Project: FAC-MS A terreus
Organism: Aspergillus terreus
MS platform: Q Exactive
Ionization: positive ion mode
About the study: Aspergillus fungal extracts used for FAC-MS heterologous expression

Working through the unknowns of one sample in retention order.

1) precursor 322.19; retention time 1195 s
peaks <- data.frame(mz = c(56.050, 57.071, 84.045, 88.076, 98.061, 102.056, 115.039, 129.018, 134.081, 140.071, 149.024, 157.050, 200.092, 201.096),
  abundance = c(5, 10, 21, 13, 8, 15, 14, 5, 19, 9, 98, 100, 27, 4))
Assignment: Fragments with one fitting formula: 134.081 C5H12NO3+, 115.039 C5H7O3+, 102.056 C4H8NO2+, 98.061 C5H8NO+. Formula: undetermined. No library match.

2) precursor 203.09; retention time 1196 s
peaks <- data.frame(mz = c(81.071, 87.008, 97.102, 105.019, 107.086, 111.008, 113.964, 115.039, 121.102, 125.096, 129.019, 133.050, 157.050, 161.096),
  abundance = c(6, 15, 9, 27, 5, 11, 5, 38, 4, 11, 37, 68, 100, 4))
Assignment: Fragments with one fitting formula: 157.050 C7H9O4+, 133.050 C5H9O4+, 129.019 C5H5O4+, 125.096 C8H13O+, 115.039 C5H7O3+, 105.019 C3H5O4+. Formula: undetermined. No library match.

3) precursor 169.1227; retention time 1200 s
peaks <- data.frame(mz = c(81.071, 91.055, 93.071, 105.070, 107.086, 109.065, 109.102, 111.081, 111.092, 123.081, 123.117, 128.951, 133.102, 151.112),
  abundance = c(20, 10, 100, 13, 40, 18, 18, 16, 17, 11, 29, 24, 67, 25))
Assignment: Fragments with one fitting formula: 151.112 C10H15O+, 123.117 C9H15+, 123.081 C8H11O+, 111.092 C6H11N2+, 111.081 C7H11O+, 109.102 C8H13+, 109.065 C7H9O+, 107.086 C8H11+. Formula: undetermined. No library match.

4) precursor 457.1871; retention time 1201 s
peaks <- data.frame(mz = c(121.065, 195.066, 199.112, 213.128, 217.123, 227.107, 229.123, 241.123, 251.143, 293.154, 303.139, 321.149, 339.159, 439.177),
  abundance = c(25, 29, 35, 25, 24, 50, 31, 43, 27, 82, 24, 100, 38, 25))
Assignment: Likely calcium adduct ion: CaC16H35NO11+. Confidence 0.63.

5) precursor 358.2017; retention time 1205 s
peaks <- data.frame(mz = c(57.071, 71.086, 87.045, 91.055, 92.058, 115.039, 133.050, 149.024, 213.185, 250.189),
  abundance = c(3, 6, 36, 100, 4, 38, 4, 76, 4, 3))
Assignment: Fragments with one fitting formula: 115.039 C5H7O3+, 87.045 C4H7O2+. Formula: undetermined. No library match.

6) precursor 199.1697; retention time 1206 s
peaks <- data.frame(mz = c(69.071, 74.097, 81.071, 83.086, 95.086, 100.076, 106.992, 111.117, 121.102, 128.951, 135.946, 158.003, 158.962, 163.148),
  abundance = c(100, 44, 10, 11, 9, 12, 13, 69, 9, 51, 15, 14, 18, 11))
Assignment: Fragments with one fitting formula: 111.117 C8H15+, 95.086 C7H11+. Formula: undetermined. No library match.

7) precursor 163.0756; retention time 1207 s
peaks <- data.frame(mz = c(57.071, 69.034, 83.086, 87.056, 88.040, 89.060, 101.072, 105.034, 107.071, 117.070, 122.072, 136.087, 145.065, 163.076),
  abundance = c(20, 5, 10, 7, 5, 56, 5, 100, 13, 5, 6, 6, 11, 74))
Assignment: Fragments with one fitting formula: 122.072 C6H8N3+. Formula: undetermined. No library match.

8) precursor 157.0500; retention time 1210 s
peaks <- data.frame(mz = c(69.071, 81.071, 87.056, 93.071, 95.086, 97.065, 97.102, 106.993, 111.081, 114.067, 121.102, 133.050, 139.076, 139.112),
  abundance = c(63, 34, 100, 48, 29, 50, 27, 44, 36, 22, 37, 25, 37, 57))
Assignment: Fragments with one fitting formula: 97.065 C6H9O+. Formula: undetermined. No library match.
